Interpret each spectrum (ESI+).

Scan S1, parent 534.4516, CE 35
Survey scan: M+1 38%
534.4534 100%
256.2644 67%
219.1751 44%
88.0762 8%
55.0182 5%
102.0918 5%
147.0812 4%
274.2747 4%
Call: Assigned ions: 256.2644 C16H34NO+, 219.1751 C15H23O+, 147.0812 C10H11O+, 102.0918 C5H12NO+, 88.0762 C4H10NO+, 55.0182 C3H3O+. Best ion formula, uncertain: C33H60NO4+. Estimated probability 0.52. Retention 10.3 min.
Candidates for C33H59NO4 [M+H]+, with the chance of each: 13% CCCCCCCCCCCCN(CCO)CCOC(=O)CCc1cc(C(C)(C)C)c(O)c(C(C)(C)C)c1 (in silico) | 87% other

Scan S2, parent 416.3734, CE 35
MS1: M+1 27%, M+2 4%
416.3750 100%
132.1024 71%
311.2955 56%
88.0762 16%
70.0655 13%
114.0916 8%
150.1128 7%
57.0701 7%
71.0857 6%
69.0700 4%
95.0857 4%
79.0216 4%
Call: [M+H]+ of C24H49NO4; a weak lead is CCCCCCCCCCCCCCCCCC(=O)OCCN(CCO)CCO or something close to it. Likely class: Fatty Acyls. Estimated probability 0.61. Retention 10.6 min.
Candidates for C24H49NO4 [M+H]+, with the chance of each: 61% CCCCCCCCCCCCCCCCCC(=O)OCCN(CCO)CCO | 39% other

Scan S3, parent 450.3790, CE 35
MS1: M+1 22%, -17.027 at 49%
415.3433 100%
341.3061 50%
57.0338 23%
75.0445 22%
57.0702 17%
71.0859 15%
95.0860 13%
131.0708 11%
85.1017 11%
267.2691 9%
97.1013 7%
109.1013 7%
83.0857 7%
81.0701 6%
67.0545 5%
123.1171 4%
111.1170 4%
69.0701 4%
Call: Precursor loses H2O + NH3 to 415.3433. [M+NH4]+ of C24H48O6; a weak lead is 3-(2,3-Dihydroxypropoxy)-2-hydroxypropyl stearate, CCCCCCCCCCCCCCCCCC(=O)OCC(O)COCC(O)CO or something close to it. Likely class: Glycerolipids. Estimated probability 0.54. Retention 10.8 min.
Candidates for C24H48O6 [M+NH4]+, with the chance of each: 54% 3-(2,3-Dihydroxypropoxy)-2-hydroxypropyl stearate, CCCCCCCCCCCCCCCCCC(=O)OCC(O)COCC(O)CO | 9% CCCCCCCCCCCCCCCCCC(=O)OC(CO)COCC(O)CO | 5% CC(C)CCCCCCCCCCCCCCC(=O)OCC(O)COCC(O)CO | 3% [2-(2,3-dihydroxypropoxy)-3-hydroxypropyl] octadecanoate, CCCCCCCCCCCCCCCCCC(=O)OCC(CO)OCC(O)CO | 29% other

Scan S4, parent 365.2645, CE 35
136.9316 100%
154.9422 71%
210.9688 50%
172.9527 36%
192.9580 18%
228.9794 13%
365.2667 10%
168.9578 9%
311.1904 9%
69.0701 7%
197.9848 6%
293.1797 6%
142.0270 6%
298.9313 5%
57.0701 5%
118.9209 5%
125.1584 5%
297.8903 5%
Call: By mass alone: 69.0701 C5H9+, 57.0701 C4H9+. Formula: undetermined. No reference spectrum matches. The spectrum may be mixed. Retention 10.8 min.

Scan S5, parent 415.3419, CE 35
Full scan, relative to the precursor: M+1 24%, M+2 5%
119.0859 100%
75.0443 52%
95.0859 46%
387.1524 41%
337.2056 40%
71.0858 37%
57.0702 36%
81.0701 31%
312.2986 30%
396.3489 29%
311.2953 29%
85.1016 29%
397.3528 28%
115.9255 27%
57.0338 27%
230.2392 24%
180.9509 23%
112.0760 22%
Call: Best ion formula, uncertain: C24H47O5+. The call may need more than this one scan. Estimated probability 0.81. Retention 10.8 min.

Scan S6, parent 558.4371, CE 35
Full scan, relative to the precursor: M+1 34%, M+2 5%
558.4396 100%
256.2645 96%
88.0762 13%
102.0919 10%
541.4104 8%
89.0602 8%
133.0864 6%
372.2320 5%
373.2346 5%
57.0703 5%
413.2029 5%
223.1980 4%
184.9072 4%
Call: By mass alone: 102.0919 C5H12NO+, 89.0602 C4H9O2+, 88.0762 C4H10NO+. Formula candidates: C31H60NO7+ 0.83. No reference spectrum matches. Retention 11.0 min.

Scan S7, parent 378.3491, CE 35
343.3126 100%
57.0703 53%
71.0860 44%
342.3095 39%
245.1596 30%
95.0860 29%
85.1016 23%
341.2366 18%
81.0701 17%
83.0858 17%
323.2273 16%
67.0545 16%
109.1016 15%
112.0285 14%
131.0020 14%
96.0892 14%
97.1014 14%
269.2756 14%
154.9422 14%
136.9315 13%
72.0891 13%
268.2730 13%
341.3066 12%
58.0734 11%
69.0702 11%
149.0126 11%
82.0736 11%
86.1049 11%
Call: Precursor loses H2O + NH3 to 343.3126. Best ion formula, uncertain: C21H46NO4+. The selected precursor is its M+2 isotope peak. The spectrum may be mixed. Retention 11.1 min.

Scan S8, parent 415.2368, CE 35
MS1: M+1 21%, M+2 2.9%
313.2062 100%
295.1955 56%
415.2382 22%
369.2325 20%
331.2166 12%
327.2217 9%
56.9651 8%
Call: Precursor loses CH2O2 to 369.2325. Formula candidates: C19H35N4O4S+ 0.12. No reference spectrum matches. Retention 11.7 min.

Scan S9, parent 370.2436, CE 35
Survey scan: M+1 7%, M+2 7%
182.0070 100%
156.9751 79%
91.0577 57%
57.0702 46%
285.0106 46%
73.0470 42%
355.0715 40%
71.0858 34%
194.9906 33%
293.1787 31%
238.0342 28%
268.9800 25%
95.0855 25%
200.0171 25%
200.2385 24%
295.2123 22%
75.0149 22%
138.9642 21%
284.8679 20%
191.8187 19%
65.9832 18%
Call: Precursor loses C2H5NO2 to 295.2123. By mass alone: 95.0855 C7H11+, 71.0858 C5H11+, 57.0702 C4H9+. Formula: undetermined. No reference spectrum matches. Retention 11.8 min.

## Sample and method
Organism: Vibrio cholerae
Instrument: Thermo Fusion Orbitrap
This injection: strain: N16961 background; material: bacterial cells; method: rp pos; factor: mutanat; sample source: Bacterial origin
Dataset: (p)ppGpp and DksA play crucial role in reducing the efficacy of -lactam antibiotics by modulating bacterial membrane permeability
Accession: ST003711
